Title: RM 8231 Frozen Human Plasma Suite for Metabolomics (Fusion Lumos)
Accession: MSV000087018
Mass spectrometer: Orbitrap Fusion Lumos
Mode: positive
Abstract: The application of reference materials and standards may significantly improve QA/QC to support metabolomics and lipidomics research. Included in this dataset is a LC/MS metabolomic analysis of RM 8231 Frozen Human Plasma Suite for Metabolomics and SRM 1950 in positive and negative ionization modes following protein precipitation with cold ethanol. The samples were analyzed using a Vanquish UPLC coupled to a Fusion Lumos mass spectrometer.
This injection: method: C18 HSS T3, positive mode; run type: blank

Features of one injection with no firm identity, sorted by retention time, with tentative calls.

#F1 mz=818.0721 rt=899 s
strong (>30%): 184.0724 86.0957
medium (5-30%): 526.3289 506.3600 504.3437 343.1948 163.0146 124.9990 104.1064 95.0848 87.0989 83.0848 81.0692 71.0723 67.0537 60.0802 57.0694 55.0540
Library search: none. Formula: undetermined. By mass alone: 104.1064 C5H14NO+, 95.0848 C7H11+, 86.0957 C5H12N+, 83.0848 C6H11+, 81.0692 C6H9+, 67.0537 C5H7+, 60.0802 C3H10N+, 57.0694 C4H9+, 55.0540 C4H7+.

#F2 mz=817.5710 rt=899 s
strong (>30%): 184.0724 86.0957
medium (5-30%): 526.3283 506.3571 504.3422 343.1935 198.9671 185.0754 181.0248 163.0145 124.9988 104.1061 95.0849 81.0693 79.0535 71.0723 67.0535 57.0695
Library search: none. Formula: undetermined. By mass alone: 104.1061 C5H14NO+, 95.0849 C7H11+, 86.0957 C5H12N+, 81.0693 C6H9+, 79.0535 C6H7+, 67.0535 C5H7+, 57.0695 C4H9+.

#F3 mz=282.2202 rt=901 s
strong (>30%): 282.2207 [C20H28N+ precursor]
medium (5-30%): 211.1352 210.1257 [C15H16N+ (loss of C5H12)] 134.0954 [C9H12N+]
weak (<5%): 66.0316 55.0538 [C4H7+]
Likely formula C20H27N ([M+H]+, ion C20H28N+). Estimated probability 0.83.
Candidates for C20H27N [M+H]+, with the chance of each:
- 0.40 DBDPA, CC(C)(C)c1ccc(Nc2ccc(C(C)(C)C)cc2)cc1
- 0.20 N-phenyl-4-(2,4,4-trimethylpentan-2-yl)aniline, CC(C)(C)CC(C)(C)c1ccc(Nc2ccccc2)cc1
- 0.40 none of these

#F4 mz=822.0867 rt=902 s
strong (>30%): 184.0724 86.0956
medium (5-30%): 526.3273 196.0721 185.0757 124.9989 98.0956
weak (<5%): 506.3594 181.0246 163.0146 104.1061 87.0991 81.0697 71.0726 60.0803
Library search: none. Formula: undetermined. By mass alone: 98.0956 C6H12N+, 86.0956 C5H12N+.

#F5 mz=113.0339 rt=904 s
strong (>30%): 113.0337 [C4H5N2O2+ precursor] 96.0072 [C4H2NO2+ (loss of NH3)] 70.0281 [C3H4NO+ (loss of HNCO)]
medium (5-30%): 71.0486 69.0443 [C3H5N2+ (loss of CO2)] 67.0538 53.0383
Likely Uracil, O=c1cc[nH]c(=O)[nH]1 or a close isomer (C4H4N2O2, [M+H]+). Class: Diazines. Estimated probability 0.80.
Candidates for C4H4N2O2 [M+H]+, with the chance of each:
- 0.40 Uracil, O=c1cc[nH]c(=O)[nH]1
- 0.60 none of these

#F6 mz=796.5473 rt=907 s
strong (>30%): 184.0723 [C5H15NO4P+]
medium (5-30%): 343.1924 272.9243 197.9907 146.9814 135.1155 [C10H15+] 124.9988 [C2H6O4P+] 109.1002 [C8H13+] 104.1057 [C5H14NO+] 95.0849 [C7H11+] 86.0957 [C5H12N+] 83.0785 81.0692 [C6H9+] 69.0692 [C5H9+] 67.0536 [C5H7+] 61.9986 60.0621 57.0695 [C4H9+]
Tentative composition C44H79NO9P+. Estimated probability 0.51.

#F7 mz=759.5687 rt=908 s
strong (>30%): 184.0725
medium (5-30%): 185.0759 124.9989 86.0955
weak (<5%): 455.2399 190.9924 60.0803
A weak lead: PC 34:2, C42H80NO8P, [M+H]+. What was isolated is the M+1 isotope of that ion. Estimated probability 0.50.

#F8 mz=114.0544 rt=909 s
strong (>30%): 114.0543 [C5H8NO2+ precursor] 86.0705 84.0801 72.0438 [C3H6NO+ (loss of C2H2O)] 70.0645 [C4H8N+ (loss of CO2)] 68.0489 [C4H6N+ (loss of CH2O2)]
medium (5-30%): 96.0802 86.0592 [C4H8NO+ (loss of CO)] 82.0285 [C4H4NO+ (loss of CH4O)] 79.0534 71.0487 [C4H7O+ (loss of HNCO)] 69.0693 58.0648 [C3H8N+ (loss of C2O2)] 56.0490 [C3H6N+ (loss of C2H2O2)] 55.0539 [C4H7+ (loss of CHNO2)] 55.0176 [C3H3O+ (loss of C2H5NO)] 54.0336 [C3H4N+ (loss of C2H4O2)] 51.9397
Likely formula C5H7NO2 ([M+H]+, ion C5H8NO2+). Estimated probability 0.85.

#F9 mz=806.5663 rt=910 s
strong (>30%): 184.0721 [C5H15NO4P+] 163.0145 [C5H8O4P+] 86.0956 [C5H12N+]
medium (5-30%): 507.3591 506.3587 [C26H53NO6P+] 503.3299 502.3232 [C26H49NO6P+] 343.1935 124.9990 [C2H6O4P+] 109.1002 [C8H13+] 104.1063 [C5H14NO+] 95.0849 [C7H11+] 81.0692 [C6H9+] 72.0802 [C4H10N+] 71.0849 [C5H11+] 71.0723 67.0538 [C5H7+] 57.0697 [C4H9+]
Likely the lipid PC 38:5;O (C46H82NO9P, [M+H-H2O]+). Estimated probability 0.82.

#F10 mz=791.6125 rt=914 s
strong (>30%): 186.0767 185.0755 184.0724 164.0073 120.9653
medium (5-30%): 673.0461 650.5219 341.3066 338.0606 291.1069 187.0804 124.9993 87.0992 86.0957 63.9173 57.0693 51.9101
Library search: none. Formula: undetermined. By mass alone: 86.0957 C5H12N+, 57.0693 C4H9+.

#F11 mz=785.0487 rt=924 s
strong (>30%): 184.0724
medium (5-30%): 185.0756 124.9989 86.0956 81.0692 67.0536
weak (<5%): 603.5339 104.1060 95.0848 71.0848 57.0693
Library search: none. Formula: undetermined. By mass alone: 86.0956 C5H12N+, 81.0692 C6H9+, 67.0536 C5H7+.

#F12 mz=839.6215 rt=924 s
strong (>30%): 184.0724
medium (5-30%): 186.0768 185.0757 124.9989 86.0957 [C5H12N+]
weak (<5%): 87.0991 60.0802 [C3H10N+]
Tentative composition C45H89N2NaO8P+. Another ion of the same compound would help confirm this. Estimated probability 0.86.

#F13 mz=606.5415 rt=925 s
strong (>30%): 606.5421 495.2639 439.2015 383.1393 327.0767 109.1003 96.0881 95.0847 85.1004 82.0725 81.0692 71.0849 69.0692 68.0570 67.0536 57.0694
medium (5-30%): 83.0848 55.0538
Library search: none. Tentative formulas, best first: C38H72NO4+ 0.14. By mass alone: 109.1003 C8H13+, 95.0847 C7H11+, 85.1004 C6H13+, 83.0848 C6H11+, 81.0692 C6H9+, 71.0849 C5H11+, 69.0692 C5H9+, 67.0536 C5H7+, 57.0694 C4H9+, 55.0538 C4H7+.

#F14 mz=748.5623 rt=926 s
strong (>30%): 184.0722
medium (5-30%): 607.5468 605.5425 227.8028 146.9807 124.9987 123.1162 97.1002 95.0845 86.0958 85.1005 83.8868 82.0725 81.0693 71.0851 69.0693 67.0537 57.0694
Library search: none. Formula: undetermined. By mass alone: 123.1162 C9H15+, 97.1002 C7H13+, 95.0845 C7H11+, 86.0958 C5H12N+, 85.1005 C6H13+, 81.0693 C6H9+, 71.0851 C5H11+, 69.0693 C5H9+, 67.0537 C5H7+, 57.0694 C4H9+.

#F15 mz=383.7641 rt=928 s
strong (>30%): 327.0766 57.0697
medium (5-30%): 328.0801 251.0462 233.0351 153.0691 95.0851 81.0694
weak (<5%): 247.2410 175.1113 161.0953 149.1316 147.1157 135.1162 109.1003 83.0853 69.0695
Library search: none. Formula: undetermined. By mass alone: 95.0851 C7H11+, 81.0694 C6H9+, 57.0697 C4H9+.

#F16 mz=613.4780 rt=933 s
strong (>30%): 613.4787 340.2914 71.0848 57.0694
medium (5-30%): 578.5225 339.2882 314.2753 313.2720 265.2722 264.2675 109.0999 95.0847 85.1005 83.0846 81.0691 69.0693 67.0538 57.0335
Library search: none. Formula: undetermined. By mass alone: 109.0999 C8H13+, 95.0847 C7H11+, 85.1005 C6H13+, 83.0846 C6H11+, 81.0691 C6H9+, 71.0848 C5H11+, 69.0693 C5H9+, 67.0538 C5H7+, 57.0694 C4H9+, 57.0335 C3H5O+.

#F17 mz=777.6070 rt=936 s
strong (>30%): 185.0757 184.0725 [C5H15NO4P+]
medium (5-30%): 186.0771 124.9990 [C2H6O4P+] 86.0957 [C5H12N+]
weak (<5%): 187.0798 146.9808 87.0991 67.0537 60.0802 [C3H10N+]
Tentative composition C42H86N2O8P+. Another ion of the same compound would help confirm this. Estimated probability 0.86.

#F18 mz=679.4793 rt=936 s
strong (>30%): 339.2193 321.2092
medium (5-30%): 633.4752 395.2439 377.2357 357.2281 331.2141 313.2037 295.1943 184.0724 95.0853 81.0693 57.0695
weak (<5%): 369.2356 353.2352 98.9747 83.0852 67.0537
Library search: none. Tentative formulas, best first: C36H73O7P2+ 0.61. If right, neutral C36H72O7P2, [M+H]+. Under C36H73O7P2+: main product ions: 633.4752 C35H71O5P2+, 395.2439 C19H41O4P2+, 377.2357 C19H39O3P2+, 357.2281 C16H39O4P2+, 339.2193 C16H37O3P2+, 331.2141 C14H37O4P2+, 313.2037 C14H35O3P2+, 95.0853 C7H11+, 81.0693 C6H9+, 57.0695 C4H9+.

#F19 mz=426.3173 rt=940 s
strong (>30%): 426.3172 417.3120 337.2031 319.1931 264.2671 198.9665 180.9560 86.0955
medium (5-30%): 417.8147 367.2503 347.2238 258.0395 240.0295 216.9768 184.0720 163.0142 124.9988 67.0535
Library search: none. Formula: undetermined. By mass alone: 86.0955 C5H12N+, 67.0535 C5H7+.

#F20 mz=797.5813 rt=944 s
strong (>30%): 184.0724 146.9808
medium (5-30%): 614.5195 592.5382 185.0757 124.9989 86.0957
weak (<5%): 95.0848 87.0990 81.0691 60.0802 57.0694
Tentative composition C45H83NO8P+.

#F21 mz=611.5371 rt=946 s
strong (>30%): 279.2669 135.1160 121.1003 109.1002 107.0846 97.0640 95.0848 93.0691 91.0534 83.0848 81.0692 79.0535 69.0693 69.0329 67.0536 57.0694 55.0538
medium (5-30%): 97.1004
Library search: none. Tentative formulas, best first: C41H71O3+ 0.87. If right, neutral C41H70O3, [M+H]+. Under C41H71O3+: assigned ions: 279.2669 C19H35O+, 135.1160 C10H15+, 121.1003 C9H13+, 109.1002 C8H13+, 107.0846 C8H11+, 97.1004 C7H13+, 97.0640 C6H9O+, 95.0848 C7H11+, 93.0691 C7H9+, 91.0534 C7H7+, 83.0848 C6H11+, 81.0692 C6H9+, 79.0535 C6H7+, 69.0693 C5H9+, 69.0329 C4H5O+, 67.0536 C5H7+, 57.0694 C4H9+, 55.0538 C4H7+.

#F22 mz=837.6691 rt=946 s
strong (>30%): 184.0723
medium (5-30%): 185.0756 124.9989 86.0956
Tentative composition C47H93N2NaO6P+. What was isolated is the M+2 isotope of that ion. Estimated probability 0.82.

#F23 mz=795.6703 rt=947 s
strong (>30%): 184.0724 [C5H15NO4P+]
medium (5-30%): 264.2679 146.9808 124.9989 [C2H6O4P+] 86.0956 [C5H12N+]
weak (<5%): 60.0802
A weak lead: SM 42:2;O2, C47H93N2O6P, [M+H-H2O]+. Another ion of the same compound would help confirm this. Estimated probability 0.58.

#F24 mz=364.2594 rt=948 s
strong (>30%): 364.2600 [C18H39NO4P+ precursor] 266.2829 [C18H36N+ (loss of H3PO4)]
medium (5-30%): 84.0799 [C5H10N+] 83.0847 [C6H11+] 69.0692 [C5H9+] 58.0646 [C3H8N+] 55.0537 [C4H7+]
weak (<5%): 98.0956 57.0693 [C4H9+] 56.0489 [C3H6N+]
Ion formula C18H39NO4P+; adduct and structure open. Class: Organic phosphoric acids and derivatives. Estimated probability 0.94.

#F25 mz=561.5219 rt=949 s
strong (>30%): 279.2670 [C19H35O+] 135.1159 [C10H15+] 121.1002 [C9H13+] 109.1003 [C8H13+] 107.0846 [C8H11+] 97.1004 [C7H13+] 97.0640 [C6H9O+] 95.0847 [C7H11+] 93.0691 [C7H9+] 83.0848 [C6H11+] 81.0691 [C6H9+] 71.0849 [C5H11+] 69.0692 [C5H9+] 69.0328 [C4H5O+] 67.0536 [C5H7+] 57.0694 [C4H9+] 55.0538 [C4H7+]
medium (5-30%): 79.0536 [C6H7+]
Tentative composition C37H69O3+. Estimated probability 0.70.
